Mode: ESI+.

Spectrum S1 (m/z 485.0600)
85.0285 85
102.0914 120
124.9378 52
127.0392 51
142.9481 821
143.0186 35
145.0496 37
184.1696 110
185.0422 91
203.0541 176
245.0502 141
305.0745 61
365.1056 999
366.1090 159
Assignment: By mass alone: 127.0392 C6H7O3+, 102.0914 C5H12NO+, 85.0285 C4H5O2+. Formula: undetermined. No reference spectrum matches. It comes off at 0.3 min.

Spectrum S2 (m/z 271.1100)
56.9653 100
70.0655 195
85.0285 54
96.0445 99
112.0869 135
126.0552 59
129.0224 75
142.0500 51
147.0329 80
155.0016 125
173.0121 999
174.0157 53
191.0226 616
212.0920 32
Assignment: By mass alone: 142.0500 C6H8NO3+, 126.0552 C6H8NO2+, 96.0445 C5H6NO+, 85.0285 C4H5O2+, 70.0655 C4H8N+. Possible markers: 70.0655 (proline immonium). Formula: undetermined. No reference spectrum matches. It comes off at 0.5 min.

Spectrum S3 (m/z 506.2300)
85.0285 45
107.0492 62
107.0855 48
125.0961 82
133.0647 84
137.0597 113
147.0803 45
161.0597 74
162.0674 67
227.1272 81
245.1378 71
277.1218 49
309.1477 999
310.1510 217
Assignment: By mass alone: 107.0492 C7H7O+. Formula: undetermined. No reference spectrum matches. It comes off at 2.8 min.

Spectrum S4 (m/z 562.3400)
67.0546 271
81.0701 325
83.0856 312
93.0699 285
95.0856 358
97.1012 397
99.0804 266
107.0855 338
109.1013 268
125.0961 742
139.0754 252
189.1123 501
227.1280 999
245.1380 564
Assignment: By mass alone: 109.1013 C8H13+, 107.0855 C8H11+, 99.0804 C6H11O+, 97.1012 C7H13+, 95.0856 C7H11+, 93.0699 C7H9+, 83.0856 C6H11+, 81.0701 C6H9+, 67.0546 C5H7+. Candidate ion formulas, none certain: C31H48NO8+ (score 0.18, explains 100%); C28H52NO8S+ (score 0.17, explains 100%). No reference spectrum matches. It comes off at 4.0 min.

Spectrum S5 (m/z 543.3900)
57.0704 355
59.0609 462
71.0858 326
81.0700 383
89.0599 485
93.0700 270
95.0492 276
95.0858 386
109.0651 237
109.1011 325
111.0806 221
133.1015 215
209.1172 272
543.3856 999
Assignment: By mass alone: 133.1015 C10H13+, 111.0806 C7H11O+, 109.1011 C8H13+, 109.0651 C7H9O+, 95.0858 C7H11+, 95.0492 C6H7O+, 93.0700 C7H9+, 89.0599 C4H9O2+, 81.0700 C6H9+, 71.0858 C5H11+, 59.0609 C2H7N2+, 57.0704 C4H9+. Possible markers: 89.0599 (polyethylene glycol unit). Formula: undetermined. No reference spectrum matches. It comes off at 5.3 min.

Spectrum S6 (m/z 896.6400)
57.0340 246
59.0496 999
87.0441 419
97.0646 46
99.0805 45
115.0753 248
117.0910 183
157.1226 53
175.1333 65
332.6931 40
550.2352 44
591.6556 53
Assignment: By mass alone: 157.1226 C9H17O2+, 117.0910 C6H13O2+, 115.0753 C6H11O2+, 87.0441 C4H7O2+, 59.0496 C3H7O+, 57.0340 C3H5O+. Formula: undetermined. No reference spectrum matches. It comes off at 6.5 min.

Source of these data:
Sample origin: Homo sapiens
Instrument: Q Exactive
Extract: ethanol-water (9:1)
Time: day 3
Method: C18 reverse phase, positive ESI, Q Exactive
Material: arm skin swab
